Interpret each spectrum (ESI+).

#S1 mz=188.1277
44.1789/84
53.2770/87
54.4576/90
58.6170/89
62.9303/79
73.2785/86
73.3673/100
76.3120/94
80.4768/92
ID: Tentative composition C9H18NO3+. Another ion of the same compound would help confirm this. Some main peaks are unassigned, so the spectrum may be mixed. RT = 9.4 min CE 50.

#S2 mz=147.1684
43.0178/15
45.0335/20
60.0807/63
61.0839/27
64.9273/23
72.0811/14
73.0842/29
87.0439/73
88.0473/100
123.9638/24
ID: Ion formula C7H20N3+; adduct and structure open. The selected precursor is its M+1 isotope peak. The spectrum may be mixed. RT = 6.2 min CE 50.

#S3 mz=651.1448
111.0316/36 (C2H8ClN2O+)
210.8249/35
333.6628/33
344.9811/36
453.6884/34
482.1182/39
497.1432/34
498.1453/47
615.1681/100 (C27H23N10O8+ loss of HCl)
ID: Tentative composition C27H24ClN10O8+. RT = 3.6 min CE 50.

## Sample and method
Organism or sample type: Homo sapiens (uninfected)
Instrument: Thermo Orbitrap Exploris 240
Health: uninfected
Time: 12 h
Material: red blood cells
Treatment: vehicle (DMSO)
This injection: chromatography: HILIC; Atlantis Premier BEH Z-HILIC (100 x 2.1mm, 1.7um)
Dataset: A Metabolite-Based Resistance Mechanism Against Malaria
